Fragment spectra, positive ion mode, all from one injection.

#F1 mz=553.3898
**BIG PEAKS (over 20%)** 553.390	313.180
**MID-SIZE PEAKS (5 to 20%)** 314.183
Ion C30H58NaO5S+, likely [M+Na]+ of C30H58O5S; structure open. Retention 614 s.
Ranked candidates for C30H58O5S [M+Na]+: Didodecyl 3,3'-sulphinylbispropionate, CCCCCCCCCCCCOC(=O)CC[S+]([O-])CCC(=O)OCCCCCCCCCCCC, p=21% | something else, p=79%
Peak formulas, by exact mass: 313.180: C15H30NaO3S+ | 553.390: C30H58NaO5S+ precursor

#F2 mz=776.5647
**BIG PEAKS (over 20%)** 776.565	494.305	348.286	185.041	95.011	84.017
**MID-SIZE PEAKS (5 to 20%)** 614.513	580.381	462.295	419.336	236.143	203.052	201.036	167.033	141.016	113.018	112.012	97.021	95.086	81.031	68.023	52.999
Tentatively the lipid HexCer 37:3;O3 (C43H79NO9, [M+Na]+). Retention 602 s.
Peak formulas, by exact mass: 52.999: CH2NaO+ | 81.031: C3H6NaO+ | 95.011: C3H4NaO2+ | 95.086: C7H11+ | 141.016: C4H6NaO4+ | 167.033: C8H7O4+ | 185.041: C6H10NaO5+ | 201.036: C6H10NaO6+ | 203.052: C6H12NaO6+ | 236.143: C17H18N+ | 348.286: C20H39NNaO2+ | 419.336: C23H47O6+ | 462.295: C25H43NaO6+• | 494.305: C25H45NNaO7+ | 776.565: C43H79NNaO9+ precursor

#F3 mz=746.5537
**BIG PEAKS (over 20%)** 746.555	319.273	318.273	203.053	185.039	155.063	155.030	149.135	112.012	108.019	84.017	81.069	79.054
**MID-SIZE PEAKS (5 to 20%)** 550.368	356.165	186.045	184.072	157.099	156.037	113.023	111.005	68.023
Ion formula probably C42H77NNaO8+. A better scan would help confirm this. Retention 594 s.
Peak formulas, by exact mass: 79.054: C6H7+ | 81.069: C6H9+ | 111.005: C3H4NaO3+ | 113.023: C5H5O3+ | 184.072: C9H12O4+• | 203.053: C8H11O6+ | 550.368: C29H53NNaO7+ | 746.555: C42H77NNaO8+ precursor

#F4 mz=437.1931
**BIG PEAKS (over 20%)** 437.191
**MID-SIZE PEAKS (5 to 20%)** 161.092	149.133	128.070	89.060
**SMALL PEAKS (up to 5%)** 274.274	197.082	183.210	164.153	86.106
Ion formula probably C24H30NaO6+. Retention 613 s.
Peak formulas, by exact mass: 149.133: C11H17+ | 161.092: C9H14NaO+ | 437.191: C24H30NaO6+ precursor

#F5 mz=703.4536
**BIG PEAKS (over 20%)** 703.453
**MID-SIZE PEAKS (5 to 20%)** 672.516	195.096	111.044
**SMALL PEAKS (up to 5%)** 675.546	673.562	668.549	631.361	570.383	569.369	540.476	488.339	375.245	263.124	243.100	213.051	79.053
Ion formula probably C42H64NaO7+. A better scan would help confirm this. Retention 636 s.

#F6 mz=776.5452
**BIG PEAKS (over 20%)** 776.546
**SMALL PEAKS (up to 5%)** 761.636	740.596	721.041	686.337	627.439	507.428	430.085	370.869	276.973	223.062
Tentatively the lipid PS 35:1 (C41H78NO10P, [M+H]+). A better scan would help confirm this. Retention 619 s.
Peak formulas, by exact mass: 223.062: C14H9NO2+• | 276.973: C8H6O9P+ | 776.546: C41H79NO10P+ precursor

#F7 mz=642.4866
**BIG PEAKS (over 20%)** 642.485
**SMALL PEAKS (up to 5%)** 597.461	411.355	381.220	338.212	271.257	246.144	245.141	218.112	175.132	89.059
Mass differences fit CH3NO to 597.461. By mass alone: 89.059 C4H9O2+. Often a marker: 89.059 (polyethylene glycol unit); isomers are possible. No formula scored well. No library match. Retention 593 s.

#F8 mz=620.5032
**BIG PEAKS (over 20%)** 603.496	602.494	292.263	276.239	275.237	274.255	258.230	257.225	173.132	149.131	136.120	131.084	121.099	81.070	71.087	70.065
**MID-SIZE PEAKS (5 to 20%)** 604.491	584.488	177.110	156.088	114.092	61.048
Ion formula probably C41H66NO3+. Retention 592 s.

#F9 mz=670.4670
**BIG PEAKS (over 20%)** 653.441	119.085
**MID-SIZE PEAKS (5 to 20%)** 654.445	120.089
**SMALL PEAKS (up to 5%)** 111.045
Ion formula probably C40H64NO7+. Retention 599 s.
Peak formulas, by exact mass: 119.085: C9H11+ | 653.441: C40H61O7+ (NH3 lost) | 654.445: C40H62O7+•

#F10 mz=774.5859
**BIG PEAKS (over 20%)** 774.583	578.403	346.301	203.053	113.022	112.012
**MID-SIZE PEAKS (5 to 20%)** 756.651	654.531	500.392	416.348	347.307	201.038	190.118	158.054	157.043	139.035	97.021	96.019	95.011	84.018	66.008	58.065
By mass alone: 96.019 C3H2N3O+, 58.065 C3H8N+. No formula scored well. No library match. Retention 646 s.

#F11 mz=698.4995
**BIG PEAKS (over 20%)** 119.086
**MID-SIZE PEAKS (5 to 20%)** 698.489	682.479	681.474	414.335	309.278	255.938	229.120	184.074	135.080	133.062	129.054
Ion formula probably C42H68NO7+. Retention 636 s.
Ranked candidates for C42H64O7 [M+NH4]+: CCCCCCCCCCCCCCCCCC(=O)OCC(O)C1OC(c2ccc(C)c(C)c2)OC2COC(c3ccc(C)c(C)c3)OC21, p=33% | something else, p=67%
Peak formulas, by exact mass: 119.086: C9H11+ | 129.054: C6H9O3+ | 135.080: C9H11O+ | 184.074: C12H10NO+ | 309.278: C20H37O2+ | 414.335: C27H44NO2+ | 681.474: C42H65O7+ (NH3 lost) | 698.489: C42H68NO7+ precursor

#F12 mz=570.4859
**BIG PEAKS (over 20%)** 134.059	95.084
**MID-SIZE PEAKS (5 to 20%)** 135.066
Tentatively the lipid Cer 35:3;O2 (C35H65NO3, [M+Na]+). Another ion of the same compound would help confirm this. Retention 642 s.
Peak formulas, by exact mass: 134.059: C8H8NO+

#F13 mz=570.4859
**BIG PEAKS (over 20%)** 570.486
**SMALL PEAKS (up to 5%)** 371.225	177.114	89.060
Ion formula probably C35H65NNaO3+. Another ion of the same compound would help confirm this. Retention 642 s.

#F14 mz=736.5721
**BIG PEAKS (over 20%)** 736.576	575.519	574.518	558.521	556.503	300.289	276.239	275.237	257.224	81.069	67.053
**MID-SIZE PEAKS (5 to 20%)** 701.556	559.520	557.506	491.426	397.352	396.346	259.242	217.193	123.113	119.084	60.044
Ion formula probably C43H78NO8+. Retention 604 s.
Peak formulas, by exact mass: 60.044: C2H6NO+ | 67.053: C5H7+ | 81.069: C6H9+ | 257.224: C19H29+ | 259.242: C19H31+ | 275.237: C19H31O+ | 300.289: C18H38NO2+ | 396.346: C24H46NO3+ | 557.506: C41H65+ | 558.521: C37H68NO2+ | 559.520: C41H67+ | 574.518: C37H68NO3+ | 701.556: C43H75NO6+• | 736.576: C43H78NO8+ precursor

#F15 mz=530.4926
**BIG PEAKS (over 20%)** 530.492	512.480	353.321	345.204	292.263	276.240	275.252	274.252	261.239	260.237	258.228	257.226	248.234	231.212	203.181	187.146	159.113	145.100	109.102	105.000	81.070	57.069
Ion formula C35H64NO2+; adduct and structure open. Retention 643 s.

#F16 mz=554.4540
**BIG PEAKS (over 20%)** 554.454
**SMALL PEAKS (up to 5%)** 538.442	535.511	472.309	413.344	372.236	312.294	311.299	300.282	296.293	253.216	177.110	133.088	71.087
Ion formula probably C34H61NNaO3+. Another ion of the same compound would help confirm this. Retention 598 s.

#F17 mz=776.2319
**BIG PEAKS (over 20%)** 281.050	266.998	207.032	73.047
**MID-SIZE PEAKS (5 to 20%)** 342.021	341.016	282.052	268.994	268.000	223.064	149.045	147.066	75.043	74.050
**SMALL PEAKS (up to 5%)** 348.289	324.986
Reads as siloxane background ion. Retention 608 s.

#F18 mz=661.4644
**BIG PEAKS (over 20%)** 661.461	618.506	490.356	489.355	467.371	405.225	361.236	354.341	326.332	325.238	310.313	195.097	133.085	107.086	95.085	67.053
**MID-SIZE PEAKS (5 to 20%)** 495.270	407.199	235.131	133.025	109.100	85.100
Ion formula probably C37H66NaO8+. Retention 598 s.

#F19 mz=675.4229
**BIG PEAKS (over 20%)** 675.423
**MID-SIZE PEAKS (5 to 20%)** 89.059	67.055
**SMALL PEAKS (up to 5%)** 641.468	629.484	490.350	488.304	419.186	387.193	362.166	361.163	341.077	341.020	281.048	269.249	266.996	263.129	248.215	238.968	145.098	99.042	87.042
Ion formula probably C40H60NaO7+. Another ion of the same compound would help confirm this. Retention 599 s.

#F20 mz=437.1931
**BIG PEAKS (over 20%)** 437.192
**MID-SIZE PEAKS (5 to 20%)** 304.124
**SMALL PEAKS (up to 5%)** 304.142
Ion formula probably C24H30NaO6+. A better scan would help confirm this. Retention 650 s.

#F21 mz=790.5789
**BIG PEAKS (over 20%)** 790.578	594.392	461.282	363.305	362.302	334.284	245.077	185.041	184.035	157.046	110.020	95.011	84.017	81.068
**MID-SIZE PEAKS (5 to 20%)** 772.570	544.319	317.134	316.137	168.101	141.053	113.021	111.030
No formula scored well. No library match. Retention 630 s.

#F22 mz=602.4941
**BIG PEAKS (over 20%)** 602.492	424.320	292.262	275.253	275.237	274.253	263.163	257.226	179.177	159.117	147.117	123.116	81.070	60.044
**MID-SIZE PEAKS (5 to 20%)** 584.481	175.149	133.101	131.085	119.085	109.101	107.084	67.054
Ion formula probably C41H64NO2+. Retention 593 s.
Peak formulas, by exact mass: 60.044: C2H6NO+ | 67.054: C5H7+ | 81.070: C6H9+ | 109.101: C8H13+ | 119.085: C9H11+ | 123.116: C9H15+ | 131.085: C10H11+ | 133.101: C10H13+ | 147.117: C11H15+ | 159.117: C12H15+ | 257.226: C19H29+ | 274.253: C19H32N+ | 275.237: C19H31O+ | 292.262: C19H34NO+ | 424.320: C28H42NO2+ | 584.481: C41H62NO+ (H2O lost) | 602.492: C41H64NO2+ precursor

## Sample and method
Organism: Tunicata
Mass spectrometer: 6545 Q-TOF LC/MS
Preparation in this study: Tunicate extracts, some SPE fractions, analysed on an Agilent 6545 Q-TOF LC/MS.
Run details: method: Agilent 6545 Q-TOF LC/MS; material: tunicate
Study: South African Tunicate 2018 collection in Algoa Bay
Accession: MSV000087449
